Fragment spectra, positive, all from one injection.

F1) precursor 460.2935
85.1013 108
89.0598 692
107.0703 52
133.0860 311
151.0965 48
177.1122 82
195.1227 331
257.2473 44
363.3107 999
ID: [M+NH4]+ of C20H42O8S; probably CCCCCCCCCCCCOCCOCCOCCOCCOS(=O)(=O)O or a near isomer. Likely class: Organic sulfuric acids and derivatives. Retention time: 5.3 min.
Assigned peaks: 85.1013 C6H13+ | 89.0598 C4H9O2+ | 107.0703 C4H11O3+ | 133.0860 C6H13O3+ | 151.0965 C6H15O4+ | 177.1122 C8H17O4+ | 195.1227 C8H19O5+ | 257.2473 C16H33O2+ | 363.3107 C20H43O5+ (H3NO3S lost)
Candidates for C20H42O8S [M+NH4]+, with the chance of each: CCCCCCCCCCCCOCCOCCOCCOCCOS(=O)(=O)O: 0.75 | not listed: 0.25

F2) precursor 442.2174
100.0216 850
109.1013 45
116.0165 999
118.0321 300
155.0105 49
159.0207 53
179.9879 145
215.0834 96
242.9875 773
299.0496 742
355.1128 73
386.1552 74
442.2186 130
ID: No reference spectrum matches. Formula candidates: C22H37NO4PS+ (score 0.10, explains 92%). Retention time: 5.5 min.

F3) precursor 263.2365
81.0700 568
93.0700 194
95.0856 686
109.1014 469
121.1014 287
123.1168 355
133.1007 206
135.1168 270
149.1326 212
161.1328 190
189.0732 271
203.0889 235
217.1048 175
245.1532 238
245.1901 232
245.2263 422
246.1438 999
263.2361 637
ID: Composition C18H31O+; not identified further. Retention time: 5.1 min.
Assigned peaks: 81.0700 C6H9+ | 93.0700 C7H9+ | 95.0856 C7H11+ | 109.1014 C8H13+ | 121.1014 C9H13+ | 123.1168 C9H15+ | 133.1007 C10H13+ | 135.1168 C10H15+ | 149.1326 C11H17+ | 161.1328 C12H17+ | 245.2263 C18H29+ (H2O lost) | 263.2361 C18H31O+ (precursor)

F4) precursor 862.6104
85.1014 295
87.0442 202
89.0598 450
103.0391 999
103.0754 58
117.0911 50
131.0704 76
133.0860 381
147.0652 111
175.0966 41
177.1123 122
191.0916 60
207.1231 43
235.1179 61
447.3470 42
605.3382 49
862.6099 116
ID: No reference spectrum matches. No confident formula. Fragments with one fitting formula: 133.0860 C6H13O3+, 131.0704 C6H11O3+, 103.0754 C5H11O2+, 103.0391 C4H7O3+, 89.0598 C4H9O2+, 87.0442 C4H7O2+, 85.1014 C6H13+. Commonly read as 133.0860 (polyethylene glycol unit), 89.0598 (polyethylene glycol unit), though other structures fit. Retention time: 5.6 min.

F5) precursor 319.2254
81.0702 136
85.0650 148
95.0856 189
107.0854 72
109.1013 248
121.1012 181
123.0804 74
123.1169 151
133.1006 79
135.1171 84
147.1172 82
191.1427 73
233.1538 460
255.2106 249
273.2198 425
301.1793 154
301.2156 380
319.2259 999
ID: Best ion formula, uncertain: C18H32NaO3+. This ion alone may not settle the call. Retention time: 5.0 min.
Assigned peaks: 81.0702 C6H9+ | 85.0650 C5H9O+ | 95.0856 C7H11+ | 107.0854 C8H11+ | 109.1013 C8H13+ | 121.1012 C9H13+ | 123.0804 C8H11O+ | 123.1169 C9H15+ | 133.1006 C10H13+ | 135.1171 C10H15+ | 147.1172 C11H15+ | 191.1427 C13H19O+ | 273.2198 C17H30NaO+ (CH2O2 lost) | 319.2259 C18H32NaO3+ (precursor)

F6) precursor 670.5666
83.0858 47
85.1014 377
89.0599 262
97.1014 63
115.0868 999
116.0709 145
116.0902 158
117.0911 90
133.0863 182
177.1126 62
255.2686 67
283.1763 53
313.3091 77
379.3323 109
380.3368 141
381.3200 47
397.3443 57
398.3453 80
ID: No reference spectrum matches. No confident formula. Fragments with one fitting formula: 133.0863 C6H13O3+, 117.0911 C6H13O2+, 116.0709 C5H10NO2+, 115.0868 C5H11N2O+, 97.1014 C7H13+, 89.0599 C4H9O2+, 85.1014 C6H13+. Commonly read as 133.0863 (polyethylene glycol unit), 89.0599 (polyethylene glycol unit), though other structures fit. Retention time: 6.0 min.

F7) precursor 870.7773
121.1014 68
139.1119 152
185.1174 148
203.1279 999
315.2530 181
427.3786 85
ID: Likely formula C26H50O4 ([2M+NH4]+, ion C52H104NO8+). Likely class: Fatty Acyls. This ion alone may not settle the call. Retention time: 6.5 min.
Assigned peaks: 121.1014 C9H13+ | 139.1119 C9H15O+ | 185.1174 C10H17O3+ | 203.1279 C10H19O4+ | 315.2530 C18H35O4+ | 427.3786 C26H51O4+

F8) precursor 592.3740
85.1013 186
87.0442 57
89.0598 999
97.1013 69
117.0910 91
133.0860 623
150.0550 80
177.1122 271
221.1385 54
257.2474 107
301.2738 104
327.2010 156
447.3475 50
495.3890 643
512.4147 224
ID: [M+NH4]+ of C26H54O11S; a weak lead is CCCCCCCCCCCCOCCOCCOCCOCCOCCOCCOCCOS(=O)(=O)O or something close to it. Likely class: Organic sulfuric acids and derivatives. Retention time: 5.3 min.
Assigned peaks: 85.1013 C6H13+ | 87.0442 C4H7O2+ | 89.0598 C4H9O2+ | 97.1013 C7H13+ | 117.0910 C6H13O2+ | 133.0860 C6H13O3+ | 150.0550 C8H8NO2+ | 177.1122 C8H17O4+ | 221.1385 C10H21O5+ | 257.2474 C16H33O2+ | 301.2738 C18H37O3+ | 327.2010 C14H31O8+ | 495.3890 C26H55O8+ (H3NO3S lost)
Candidates for C26H54O11S [M+NH4]+, with the chance of each: CCCCCCCCCCCCOCCOCCOCCOCCOCCOCCOCCOS(=O)(=O)O: 0.57 | not listed: 0.43

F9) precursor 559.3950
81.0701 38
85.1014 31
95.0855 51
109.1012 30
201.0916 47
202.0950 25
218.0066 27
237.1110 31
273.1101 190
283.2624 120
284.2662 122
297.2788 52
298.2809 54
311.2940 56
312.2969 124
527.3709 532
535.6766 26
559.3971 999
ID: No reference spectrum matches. No confident formula. Fragments with one fitting formula: 109.1012 C8H13+, 95.0855 C7H11+, 85.1014 C6H13+, 81.0701 C6H9+. Retention time: 6.8 min.

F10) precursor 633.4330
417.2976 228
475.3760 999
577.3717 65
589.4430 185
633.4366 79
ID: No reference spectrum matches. Formula candidates: C35H62NaO8+ (score 0.50, explains 100%). Neutral losses: CO2 to 589.4430. Retention time: 6.6 min.

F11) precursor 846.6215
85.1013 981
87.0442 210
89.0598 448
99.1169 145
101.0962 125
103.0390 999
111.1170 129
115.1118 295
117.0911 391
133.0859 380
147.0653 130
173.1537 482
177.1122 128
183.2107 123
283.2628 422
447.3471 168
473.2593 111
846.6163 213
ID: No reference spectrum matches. No confident formula. Fragments with one fitting formula: 173.1537 C10H21O2+, 133.0859 C6H13O3+, 117.0911 C6H13O2+, 115.1118 C7H15O+, 111.1170 C8H15+, 103.0390 C4H7O3+, 101.0962 C6H13O+, 99.1169 C7H15+, 89.0598 C4H9O2+, 87.0442 C4H7O2+, 85.1013 C6H13+. Commonly read as 133.0859 (polyethylene glycol unit), 89.0598 (polyethylene glycol unit), though other structures fit. Retention time: 5.7 min.

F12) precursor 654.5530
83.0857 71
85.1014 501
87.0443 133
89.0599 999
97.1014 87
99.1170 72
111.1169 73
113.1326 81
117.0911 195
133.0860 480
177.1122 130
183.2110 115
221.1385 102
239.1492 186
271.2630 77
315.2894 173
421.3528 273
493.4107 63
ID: Likely formula C35H72O9 ([M+NH4]+, ion C35H76NO9+). Likely class: Organooxygen compounds. Retention time: 6.2 min.
Assigned peaks: 83.0857 C6H11+ | 85.1014 C6H13+ | 87.0443 C4H7O2+ | 97.1014 C7H13+ | 99.1170 C7H15+ | 111.1169 C8H15+ | 113.1326 C8H17+ | 117.0911 C6H13O2+ | 183.2110 C13H27+ | 239.1492 C10H23O6+ | 271.2630 C17H35O2+ | 315.2894 C19H39O3+ | 421.3528 C23H49O6+ | 493.4107 C27H57O7+
Candidates for C35H72O9 [M+NH4]+, with the chance of each: CCCCCCCCCCCCCCCOCCOCCOCCOCCOCCOCCOCCOCCOCCCC: 0.18 | not listed: 0.82

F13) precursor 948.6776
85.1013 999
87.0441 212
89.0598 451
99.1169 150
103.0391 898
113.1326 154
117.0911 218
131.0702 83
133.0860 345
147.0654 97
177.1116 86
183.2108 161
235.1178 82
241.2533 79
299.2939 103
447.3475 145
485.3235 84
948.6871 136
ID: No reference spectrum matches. No confident formula. Fragments with one fitting formula: 147.0654 C6H11O4+, 133.0860 C6H13O3+, 131.0702 C6H11O3+, 117.0911 C6H13O2+, 113.1326 C8H17+, 103.0391 C4H7O3+, 99.1169 C7H15+, 89.0598 C4H9O2+, 87.0441 C4H7O2+, 85.1013 C6H13+. Commonly read as 133.0860 (polyethylene glycol unit), 89.0598 (polyethylene glycol unit), though other structures fit. Retention time: 5.8 min.

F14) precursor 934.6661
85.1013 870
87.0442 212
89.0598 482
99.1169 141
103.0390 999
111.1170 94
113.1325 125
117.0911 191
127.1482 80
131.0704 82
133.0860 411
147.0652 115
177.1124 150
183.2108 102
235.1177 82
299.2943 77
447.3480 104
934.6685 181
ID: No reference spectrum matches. No confident formula. Fragments with one fitting formula: 133.0860 C6H13O3+, 131.0704 C6H11O3+, 127.1482 C9H19+, 117.0911 C6H13O2+, 113.1325 C8H17+, 111.1170 C8H15+, 103.0390 C4H7O3+, 99.1169 C7H15+, 89.0598 C4H9O2+, 87.0442 C4H7O2+, 85.1013 C6H13+. Commonly read as 133.0860 (polyethylene glycol unit), 89.0598 (polyethylene glycol unit), though other structures fit. Retention time: 5.7 min.

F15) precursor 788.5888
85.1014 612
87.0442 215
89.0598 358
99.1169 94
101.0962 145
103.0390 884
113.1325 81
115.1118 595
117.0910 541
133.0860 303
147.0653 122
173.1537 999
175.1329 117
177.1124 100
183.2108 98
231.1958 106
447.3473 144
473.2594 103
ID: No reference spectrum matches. No confident formula. Fragments with one fitting formula: 173.1537 C10H21O2+, 133.0860 C6H13O3+, 117.0910 C6H13O2+, 115.1118 C7H15O+, 113.1325 C8H17+, 103.0390 C4H7O3+, 101.0962 C6H13O+, 99.1169 C7H15+, 89.0598 C4H9O2+, 87.0442 C4H7O2+, 85.1014 C6H13+. Commonly read as 133.0860 (polyethylene glycol unit), 89.0598 (polyethylene glycol unit), though other structures fit. Retention time: 5.7 min.

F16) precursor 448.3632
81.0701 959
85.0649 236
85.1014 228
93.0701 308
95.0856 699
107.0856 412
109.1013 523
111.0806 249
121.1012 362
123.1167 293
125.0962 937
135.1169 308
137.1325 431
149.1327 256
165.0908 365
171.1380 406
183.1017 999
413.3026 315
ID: Best ion formula, uncertain: C24H50NO6+. This ion alone may not settle the call. Retention time: 5.7 min.
Assigned peaks: 81.0701 C6H9+ | 85.0649 C5H9O+ | 85.1014 C6H13+ | 93.0701 C7H9+ | 95.0856 C7H11+ | 107.0856 C8H11+ | 109.1013 C8H13+ | 111.0806 C7H11O+ | 121.1012 C9H13+ | 123.1167 C9H15+ | 125.0962 C8H13O+ | 135.1169 C10H15+ | 137.1325 C10H17+ | 149.1327 C11H17+ | 165.0908 C10H13O2+ | 171.1380 C10H19O2+ | 183.1017 C10H15O3+

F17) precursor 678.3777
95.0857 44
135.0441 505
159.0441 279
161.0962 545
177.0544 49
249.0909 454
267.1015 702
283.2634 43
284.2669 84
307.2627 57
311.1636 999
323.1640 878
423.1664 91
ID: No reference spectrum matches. Formula candidates: C36H57NO9P+ (score 0.15, explains 94%). Retention time: 5.8 min.

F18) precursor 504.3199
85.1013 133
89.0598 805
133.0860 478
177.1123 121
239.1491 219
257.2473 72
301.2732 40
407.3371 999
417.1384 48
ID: [M+NH4]+ of C22H46O9S; probably C12-alkyl-5-ethoxy-sulfate, CCCCCCCCCCCCOCCOCCOCCOCCOCCOS(=O)(=O)O or a near isomer. Likely class: Organic sulfuric acids and derivatives. Retention time: 5.3 min.
Assigned peaks: 85.1013 C6H13+ | 89.0598 C4H9O2+ | 133.0860 C6H13O3+ | 177.1123 C8H17O4+ | 239.1491 C10H23O6+ | 257.2473 C16H33O2+ | 301.2732 C18H37O3+ | 407.3371 C22H47O6+ (H3NO3S lost)
Candidates for C22H46O9S [M+NH4]+, with the chance of each: C12-alkyl-5-ethoxy-sulfate, CCCCCCCCCCCCOCCOCCOCCOCCOCCOS(=O)(=O)O: 0.74 | not listed: 0.26

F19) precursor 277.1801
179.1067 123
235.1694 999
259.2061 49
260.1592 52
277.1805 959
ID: Likely formula C17H24O3 ([M+H]+, ion C17H25O3+). Retention time: 5.3 min.
Assigned peaks: 179.1067 C11H15O2+ (C6H10O lost) | 235.1694 C15H23O2+ (C2H2O lost) | 277.1805 C17H25O3+ (precursor)
Candidates for C17H24O3 [M+H]+, with the chance of each: (3,6-ditert-butyl-2-formylphenyl) acetate, CC(=O)Oc1c(C(C)(C)C)ccc(C(C)(C)C)c1C=O: 0.09 | (2,6-ditert-butyl-4-formylphenyl) acetate, CC(=O)Oc1c(C(C)(C)C)cc(C=O)cc1C(C)(C)C: 0.04 | CC(=O)OC=C1C=C(C(C)(C)C)C(=O)C(C(C)(C)C)=C1: 0.03 | not listed: 0.84

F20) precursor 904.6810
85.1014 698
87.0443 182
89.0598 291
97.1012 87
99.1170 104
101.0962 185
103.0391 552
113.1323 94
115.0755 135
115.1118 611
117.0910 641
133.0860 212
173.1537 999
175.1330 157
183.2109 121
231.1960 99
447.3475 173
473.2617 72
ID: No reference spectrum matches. No confident formula. Fragments with one fitting formula: 173.1537 C10H21O2+, 133.0860 C6H13O3+, 117.0910 C6H13O2+, 115.1118 C7H15O+, 115.0755 C6H11O2+, 113.1323 C8H17+, 103.0391 C4H7O3+, 101.0962 C6H13O+, 99.1170 C7H15+, 97.1012 C7H13+, 89.0598 C4H9O2+, 87.0443 C4H7O2+, 85.1014 C6H13+. Commonly read as 133.0860 (polyethylene glycol unit), 89.0598 (polyethylene glycol unit), though other structures fit. Retention time: 5.9 min.

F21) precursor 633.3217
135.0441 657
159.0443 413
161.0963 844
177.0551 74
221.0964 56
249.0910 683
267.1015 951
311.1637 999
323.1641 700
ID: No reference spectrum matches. Formula candidates: C41H45O6+ (score 0.41, explains 95%). Retention time: 5.8 min.

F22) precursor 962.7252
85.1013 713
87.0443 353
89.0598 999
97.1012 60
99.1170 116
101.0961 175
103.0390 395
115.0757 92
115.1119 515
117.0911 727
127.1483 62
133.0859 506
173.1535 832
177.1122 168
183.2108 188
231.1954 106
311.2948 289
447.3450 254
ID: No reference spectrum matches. No confident formula. Fragments with one fitting formula: 133.0859 C6H13O3+, 127.1483 C9H19+, 117.0911 C6H13O2+, 115.1119 C7H15O+, 115.0757 C6H11O2+, 103.0390 C4H7O3+, 101.0961 C6H13O+, 99.1170 C7H15+, 97.1012 C7H13+, 89.0598 C4H9O2+, 87.0443 C4H7O2+, 85.1013 C6H13+. Commonly read as 133.0859 (polyethylene glycol unit), 89.0598 (polyethylene glycol unit), though other structures fit. Retention time: 6.0 min.

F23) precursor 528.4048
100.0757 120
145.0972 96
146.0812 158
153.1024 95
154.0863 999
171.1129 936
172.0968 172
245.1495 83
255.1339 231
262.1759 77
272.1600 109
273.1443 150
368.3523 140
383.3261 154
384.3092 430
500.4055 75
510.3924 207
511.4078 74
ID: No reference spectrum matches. No confident formula. Fragments with one fitting formula: 171.1129 C8H15N2O2+, 154.0863 C8H12NO2+, 153.1024 C8H13N2O+, 146.0812 C6H12NO3+, 145.0972 C6H13N2O2+, 100.0757 C5H10NO+. Retention time: 5.4 min.

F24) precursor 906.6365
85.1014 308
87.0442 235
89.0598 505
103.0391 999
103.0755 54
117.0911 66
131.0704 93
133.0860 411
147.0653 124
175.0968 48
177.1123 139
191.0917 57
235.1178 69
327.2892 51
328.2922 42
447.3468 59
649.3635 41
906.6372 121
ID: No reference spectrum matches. No confident formula. Fragments with one fitting formula: 133.0860 C6H13O3+, 131.0704 C6H11O3+, 117.0911 C6H13O2+, 103.0755 C5H11O2+, 103.0391 C4H7O3+, 89.0598 C4H9O2+, 87.0442 C4H7O2+, 85.1014 C6H13+. Commonly read as 133.0860 (polyethylene glycol unit), 89.0598 (polyethylene glycol unit), though other structures fit. Retention time: 5.6 min.

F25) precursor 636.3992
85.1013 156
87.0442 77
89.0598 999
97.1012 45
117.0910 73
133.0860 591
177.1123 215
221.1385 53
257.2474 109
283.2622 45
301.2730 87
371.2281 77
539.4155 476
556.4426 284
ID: [M+NH4]+ of C28H58O12S; probably CCCCCCCCCCCCOCCOCCOCCOCCOCCOCCOCCOCCOS(=O)(=O)O or a near isomer. Likely class: Organic sulfuric acids and derivatives. Retention time: 5.3 min.
Assigned peaks: 85.1013 C6H13+ | 87.0442 C4H7O2+ | 89.0598 C4H9O2+ | 97.1012 C7H13+ | 117.0910 C6H13O2+ | 133.0860 C6H13O3+ | 177.1123 C8H17O4+ | 221.1385 C10H21O5+ | 257.2474 C16H33O2+ | 283.2622 C18H35O2+ | 301.2730 C18H37O3+ | 371.2281 C16H35O9+ | 539.4155 C28H59O9+ (H3NO3S lost)
Candidates for C28H58O12S [M+NH4]+, with the chance of each: CCCCCCCCCCCCOCCOCCOCCOCCOCCOCCOCCOCCOS(=O)(=O)O: 0.72 | not listed: 0.28

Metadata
Species: Amycolatopsis
Mass spectrometer: Q-Exactive
Study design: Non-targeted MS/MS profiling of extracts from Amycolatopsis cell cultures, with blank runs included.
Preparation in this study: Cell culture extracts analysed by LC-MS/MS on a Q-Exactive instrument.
Material: cell culture extract
Method: Q-Exactive LC-MS/MS
Study: Amycolatopsis Extracts
MassIVE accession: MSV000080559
